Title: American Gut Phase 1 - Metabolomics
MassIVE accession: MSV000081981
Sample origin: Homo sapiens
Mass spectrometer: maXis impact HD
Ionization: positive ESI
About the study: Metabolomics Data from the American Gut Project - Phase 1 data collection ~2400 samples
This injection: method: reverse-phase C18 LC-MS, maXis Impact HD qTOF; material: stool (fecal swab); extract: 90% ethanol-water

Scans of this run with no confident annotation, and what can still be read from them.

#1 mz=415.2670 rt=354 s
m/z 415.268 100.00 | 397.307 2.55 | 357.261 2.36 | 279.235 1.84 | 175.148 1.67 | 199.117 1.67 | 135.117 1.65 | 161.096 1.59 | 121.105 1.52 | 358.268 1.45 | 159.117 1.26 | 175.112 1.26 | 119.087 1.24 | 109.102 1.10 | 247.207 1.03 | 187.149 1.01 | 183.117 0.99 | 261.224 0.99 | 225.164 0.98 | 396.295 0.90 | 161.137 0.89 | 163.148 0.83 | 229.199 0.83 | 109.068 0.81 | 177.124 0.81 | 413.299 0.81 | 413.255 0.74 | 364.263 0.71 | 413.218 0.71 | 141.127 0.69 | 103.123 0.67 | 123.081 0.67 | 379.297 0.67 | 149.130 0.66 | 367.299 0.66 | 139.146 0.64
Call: Small ions: 163.148 C12H19+, 159.117 C12H15+, 135.117 C10H15+, 123.081 C8H11O+, 109.102 C8H13+, 103.123 C5H15N2+. No formula scored well. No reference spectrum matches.

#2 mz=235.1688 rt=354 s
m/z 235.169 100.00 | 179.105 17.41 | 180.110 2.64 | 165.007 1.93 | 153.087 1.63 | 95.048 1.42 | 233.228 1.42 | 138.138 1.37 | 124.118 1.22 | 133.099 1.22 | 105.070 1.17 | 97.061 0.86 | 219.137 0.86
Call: Ion formula C15H23O2+; adduct and structure open. This scan alone may not settle the call.

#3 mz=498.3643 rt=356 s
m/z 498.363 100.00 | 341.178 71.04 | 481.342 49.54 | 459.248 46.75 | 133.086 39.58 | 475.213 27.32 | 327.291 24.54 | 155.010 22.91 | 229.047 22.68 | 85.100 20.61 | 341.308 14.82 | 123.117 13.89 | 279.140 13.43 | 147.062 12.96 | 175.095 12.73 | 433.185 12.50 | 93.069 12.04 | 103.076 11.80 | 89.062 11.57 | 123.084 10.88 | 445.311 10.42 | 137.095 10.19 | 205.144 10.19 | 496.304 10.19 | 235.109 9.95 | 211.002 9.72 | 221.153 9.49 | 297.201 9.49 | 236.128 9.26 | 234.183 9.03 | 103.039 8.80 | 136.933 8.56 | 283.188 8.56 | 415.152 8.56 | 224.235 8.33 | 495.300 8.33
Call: Ion formula C24H52NO9+; adduct and structure open. This scan alone may not settle the call.

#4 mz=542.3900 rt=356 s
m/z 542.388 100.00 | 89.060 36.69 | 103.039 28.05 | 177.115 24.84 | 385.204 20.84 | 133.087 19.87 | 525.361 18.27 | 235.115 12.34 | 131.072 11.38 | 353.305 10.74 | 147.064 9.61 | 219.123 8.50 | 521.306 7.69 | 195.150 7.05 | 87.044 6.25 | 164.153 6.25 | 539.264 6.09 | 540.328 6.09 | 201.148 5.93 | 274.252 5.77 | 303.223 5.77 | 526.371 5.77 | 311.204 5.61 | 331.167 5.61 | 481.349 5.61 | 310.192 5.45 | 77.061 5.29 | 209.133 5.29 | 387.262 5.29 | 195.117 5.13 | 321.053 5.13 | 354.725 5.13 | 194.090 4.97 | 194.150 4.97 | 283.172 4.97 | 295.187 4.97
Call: Tentative composition C26H56NO10+.

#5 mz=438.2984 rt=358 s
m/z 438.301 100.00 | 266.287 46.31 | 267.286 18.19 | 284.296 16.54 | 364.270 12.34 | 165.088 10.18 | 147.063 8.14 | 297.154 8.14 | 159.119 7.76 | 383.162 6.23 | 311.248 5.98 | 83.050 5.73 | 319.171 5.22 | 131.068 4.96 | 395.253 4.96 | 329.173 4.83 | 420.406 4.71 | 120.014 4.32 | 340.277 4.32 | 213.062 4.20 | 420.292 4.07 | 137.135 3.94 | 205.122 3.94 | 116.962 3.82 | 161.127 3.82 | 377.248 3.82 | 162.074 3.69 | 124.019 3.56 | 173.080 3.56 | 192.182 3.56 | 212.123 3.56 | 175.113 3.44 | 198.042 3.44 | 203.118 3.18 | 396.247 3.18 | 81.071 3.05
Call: Tentative composition C21H45NO6P+.

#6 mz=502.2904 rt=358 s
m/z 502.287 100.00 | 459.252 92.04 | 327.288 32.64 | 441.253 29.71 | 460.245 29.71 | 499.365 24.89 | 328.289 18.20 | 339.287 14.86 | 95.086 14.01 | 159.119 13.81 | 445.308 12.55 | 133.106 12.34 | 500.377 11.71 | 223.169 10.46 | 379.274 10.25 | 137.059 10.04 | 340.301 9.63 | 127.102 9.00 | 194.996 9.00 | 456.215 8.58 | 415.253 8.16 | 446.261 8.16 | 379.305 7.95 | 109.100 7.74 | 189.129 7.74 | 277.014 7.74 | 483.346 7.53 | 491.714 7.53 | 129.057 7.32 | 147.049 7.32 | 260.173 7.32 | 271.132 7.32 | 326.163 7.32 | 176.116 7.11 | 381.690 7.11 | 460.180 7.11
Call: Losses from the precursor: C3H6 to 460.245. Small ions: 109.100 C8H13+, 95.086 C7H11+. Ranked ion formulas (unconfirmed): C27H40N3O6+ (score 0.10, explains 62%). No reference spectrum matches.

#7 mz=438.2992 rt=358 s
m/z 438.297 100.00 "precursor" | 266.284 43.31 "C18H36N+ (C3H9O6P lost)" | 284.295 13.78 "C18H38NO+ (C3H7O5P lost)" | 267.289 13.06 | 395.259 11.52 | 155.010 8.13 "C3H8O5P+" | 433.192 6.17 | 149.134 6.07 | 137.060 5.76 "C8H9O2+" | 162.073 5.76 | 420.299 5.45 | 103.039 5.25 "C4H7O3+" | 142.025 5.15 | 227.207 5.04 | 419.302 5.04 | 364.256 4.83 | 133.084 4.43 | 377.234 3.91 | 268.293 3.50 | 397.263 3.50 | 107.088 3.39 | 255.206 3.39 | 347.307 3.39 | 75.044 3.29 "C3H7O2+" | 175.110 3.29 | 215.179 3.29 "C16H23+" | 285.294 3.29 | 401.307 3.29 | 147.101 3.19 "C7H15O3+" | 252.147 3.09 | 421.341 3.09 | 185.133 2.98 "C14H17+" | 414.275 2.98 | 97.100 2.88 | 155.107 2.88 "C9H15O2+" | 98.984 2.78 "H4O4P+"
Call: C21H45NO6P+; most likely C21H44NO6P as [M+H]+. No structure assigned.

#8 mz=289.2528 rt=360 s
m/z 289.251 100.00 "precursor" | 271.243 49.54 "C20H31+ (H2O lost)" | 163.149 23.22 "C12H19+ (C8H14O lost)" | 121.101 22.53 "C9H13+ (C11H20O lost)" | 149.132 16.72 "C11H17+ (C9H16O lost)" | 95.085 15.94 "C7H11+ (C13H22O lost)" | 272.245 15.44 | 135.119 14.47 | 109.102 13.62 "C8H13+ (C12H20O lost)" | 119.085 12.49 "C9H11+ (C11H22O lost)" | 231.210 11.80 "C17H27+ (C3H6O lost)" | 81.070 11.76 "C6H9+" | 147.118 9.94 "C11H15+ (C9H18O lost)" | 215.180 9.20 "C16H23+ (C4H10O lost)" | 161.131 9.05 | 123.118 8.81 "C9H15+ (C11H18O lost)" | 201.161 8.76 | 107.086 8.46 "C8H11+ (C12H22O lost)" | 189.167 8.31 | 105.069 8.22 "C8H9+ (C12H24O lost)" | 159.117 7.87 "C12H15+ (C8H18O lost)" | 175.152 7.28 | 133.101 5.46 "C10H13+ (C10H20O lost)" | 193.159 5.46 "C13H21O+ (C7H12 lost)" | 262.146 5.22 | 229.197 4.48 | 179.141 4.28 | 207.172 4.28 | 165.126 4.18 | 203.178 3.88 | 125.101 3.84 | 262.263 3.74 | 177.168 3.49 | 93.069 3.44 "C7H9+ (C13H24O lost)" | 139.112 3.20 "C9H15O+ (C11H18 lost)" | 79.056 2.95
Call: Ion formula C20H33O+; adduct and structure open. This scan alone may not settle the call.

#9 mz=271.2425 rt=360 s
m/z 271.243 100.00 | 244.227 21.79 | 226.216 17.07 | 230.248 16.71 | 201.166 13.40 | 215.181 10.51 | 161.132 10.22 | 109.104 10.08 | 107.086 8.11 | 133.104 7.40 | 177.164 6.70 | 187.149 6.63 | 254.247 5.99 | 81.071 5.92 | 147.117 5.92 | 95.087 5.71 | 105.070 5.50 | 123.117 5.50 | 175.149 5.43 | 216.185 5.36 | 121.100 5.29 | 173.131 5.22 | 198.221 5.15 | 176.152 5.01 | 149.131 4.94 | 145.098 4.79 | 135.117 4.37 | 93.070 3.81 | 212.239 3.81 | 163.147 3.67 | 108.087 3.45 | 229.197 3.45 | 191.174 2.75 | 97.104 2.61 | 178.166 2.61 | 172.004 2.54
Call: Tentative composition C20H31+. This scan alone may not settle the call.

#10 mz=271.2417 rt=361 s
m/z 271.242 100.00 "precursor" | 230.248 39.82 | 215.179 17.52 "C16H23+ (C4H8 lost)" | 95.085 14.60 "C7H11+ (C13H20 lost)" | 149.132 14.00 "C11H17+ (C9H14 lost)" | 109.100 13.39 "C8H13+ (C12H18 lost)" | 201.163 10.48 "C15H21+ (C5H10 lost)" | 163.148 10.21 "C12H19+ (C8H12 lost)" | 121.102 9.74 "C9H13+ (C11H18 lost)" | 123.117 9.33 "C9H15+ (C11H16 lost)" | 119.086 7.98 "C9H11+ (C11H20 lost)" | 107.085 7.84 "C8H11+ (C12H20 lost)" | 229.197 7.64 | 161.130 6.63 | 159.114 6.49 | 231.254 6.02 | 187.149 5.48 "C14H19+ (C6H12 lost)" | 105.070 5.34 "C8H9+ (C12H22 lost)" | 175.148 5.27 "C13H19+ (C7H12 lost)" | 133.100 5.21 | 189.166 4.80 | 198.221 4.67 | 108.089 4.46 | 162.136 4.39 | 145.103 4.33 | 244.226 4.12 | 93.066 3.38 | 243.211 3.38 "C18H27+ (C2H4 lost)" | 87.048 3.24 | 202.170 3.18 | 226.216 3.04 | 254.253 2.77 | 177.162 2.70 | 83.081 2.64 | 134.104 2.50 | 177.096 2.43
Call: Ion formula C20H31+; adduct and structure open.

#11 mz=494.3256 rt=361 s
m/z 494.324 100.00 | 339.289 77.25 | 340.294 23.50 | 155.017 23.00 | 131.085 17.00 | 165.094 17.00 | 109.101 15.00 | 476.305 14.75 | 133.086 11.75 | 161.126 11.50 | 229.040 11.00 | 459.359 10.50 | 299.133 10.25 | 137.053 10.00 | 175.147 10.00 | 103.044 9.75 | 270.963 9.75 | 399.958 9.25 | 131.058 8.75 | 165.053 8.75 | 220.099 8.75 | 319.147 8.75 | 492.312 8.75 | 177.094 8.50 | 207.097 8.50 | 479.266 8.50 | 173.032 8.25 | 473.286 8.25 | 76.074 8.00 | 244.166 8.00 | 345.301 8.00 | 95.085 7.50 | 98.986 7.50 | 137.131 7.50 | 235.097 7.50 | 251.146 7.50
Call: Tentative composition C24H49NO7P+. This scan alone may not settle the call.

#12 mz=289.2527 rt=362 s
m/z 289.252 100.00 "precursor" | 271.241 66.36 | 149.132 53.17 | 135.118 29.49 "C10H15+ (C10H18O lost)" | 121.102 24.66 "C9H13+ (C11H20O lost)" | 81.071 24.52 | 109.102 24.07 "C8H13+ (C12H20O lost)" | 161.133 22.05 "C12H17+ (C8H16O lost)" | 95.086 21.52 "C7H11+ (C13H22O lost)" | 231.212 20.35 "C17H27+ (C3H6O lost)" | 163.149 16.56 "C12H19+ (C8H14O lost)" | 123.116 16.25 "C9H15+ (C11H18O lost)" | 107.087 15.45 | 272.246 12.33 | 175.147 12.07 "C13H19+ (C7H14O lost)" | 147.118 10.31 "C11H15+ (C9H18O lost)" | 97.102 10.24 "C7H13+ (C13H20O lost)" | 159.117 9.78 "C12H15+ (C8H18O lost)" | 137.133 9.52 "C10H17+ (C10H16O lost)" | 165.131 8.94 | 201.163 8.67 "C15H21+ (C5H12O lost)" | 139.115 8.03 | 119.085 7.89 "C9H11+ (C11H22O lost)" | 203.177 7.50 | 187.151 7.18 | 215.179 7.18 "C16H23+ (C4H10O lost)" | 219.176 7.18 | 177.166 7.04 | 189.163 6.26 "C14H21+ (C6H12O lost)" | 96.087 5.87 | 190.168 5.74 | 179.145 5.48 | 93.073 5.09 | 173.133 4.31 "C13H17+ (C7H16O lost)" | 191.178 4.31 | 113.097 4.24 "C7H13O+ (C13H20 lost)"
Call: Ion formula C20H33O+; adduct and structure open.

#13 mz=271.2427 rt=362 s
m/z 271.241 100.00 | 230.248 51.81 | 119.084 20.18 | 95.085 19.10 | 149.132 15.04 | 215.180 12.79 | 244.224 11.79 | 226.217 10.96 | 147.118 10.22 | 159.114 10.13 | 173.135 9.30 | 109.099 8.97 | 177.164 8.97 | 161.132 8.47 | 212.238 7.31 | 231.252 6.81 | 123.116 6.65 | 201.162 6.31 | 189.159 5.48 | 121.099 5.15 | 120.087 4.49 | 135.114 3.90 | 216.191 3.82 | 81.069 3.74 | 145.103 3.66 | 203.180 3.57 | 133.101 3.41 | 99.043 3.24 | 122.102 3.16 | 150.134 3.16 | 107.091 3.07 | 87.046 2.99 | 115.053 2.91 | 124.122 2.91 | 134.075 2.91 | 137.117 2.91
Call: Tentative composition C20H31+.

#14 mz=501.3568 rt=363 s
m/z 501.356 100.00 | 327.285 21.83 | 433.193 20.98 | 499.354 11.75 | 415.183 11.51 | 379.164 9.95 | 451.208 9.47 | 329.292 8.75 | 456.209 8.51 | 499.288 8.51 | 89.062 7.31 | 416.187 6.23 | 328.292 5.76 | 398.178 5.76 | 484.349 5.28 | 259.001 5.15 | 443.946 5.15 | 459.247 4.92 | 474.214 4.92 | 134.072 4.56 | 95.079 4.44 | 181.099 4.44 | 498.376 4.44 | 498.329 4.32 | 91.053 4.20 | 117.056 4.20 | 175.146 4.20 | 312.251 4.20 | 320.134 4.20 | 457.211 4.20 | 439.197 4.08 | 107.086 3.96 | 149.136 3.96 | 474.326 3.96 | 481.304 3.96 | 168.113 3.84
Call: Tentative composition C29H50NaO5+. This ion alone may not settle the call.

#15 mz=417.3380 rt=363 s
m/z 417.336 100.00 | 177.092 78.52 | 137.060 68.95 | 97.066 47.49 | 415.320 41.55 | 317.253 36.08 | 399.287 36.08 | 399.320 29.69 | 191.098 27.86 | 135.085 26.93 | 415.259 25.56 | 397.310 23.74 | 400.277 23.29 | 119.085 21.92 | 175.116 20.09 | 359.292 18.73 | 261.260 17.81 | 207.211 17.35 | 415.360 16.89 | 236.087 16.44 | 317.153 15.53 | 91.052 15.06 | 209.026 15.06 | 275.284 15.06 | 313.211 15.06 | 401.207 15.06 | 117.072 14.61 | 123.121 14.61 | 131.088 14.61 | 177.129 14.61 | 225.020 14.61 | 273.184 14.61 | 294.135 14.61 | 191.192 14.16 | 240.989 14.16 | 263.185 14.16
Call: Ion formula C27H45O3+; adduct and structure open. This scan alone may not settle the call. Much of the strong signal is not assigned to this ion.

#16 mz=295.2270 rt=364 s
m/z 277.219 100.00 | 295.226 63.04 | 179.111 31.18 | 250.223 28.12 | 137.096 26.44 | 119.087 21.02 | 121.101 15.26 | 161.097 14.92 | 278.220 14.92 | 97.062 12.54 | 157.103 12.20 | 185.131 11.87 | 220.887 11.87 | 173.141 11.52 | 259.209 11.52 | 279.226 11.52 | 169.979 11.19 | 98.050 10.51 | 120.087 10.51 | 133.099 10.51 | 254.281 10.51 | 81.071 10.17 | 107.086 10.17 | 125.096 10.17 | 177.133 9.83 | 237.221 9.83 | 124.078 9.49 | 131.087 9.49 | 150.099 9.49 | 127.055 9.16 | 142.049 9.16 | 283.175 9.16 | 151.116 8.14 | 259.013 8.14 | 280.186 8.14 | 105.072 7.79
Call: Tentative composition C18H31O3+.
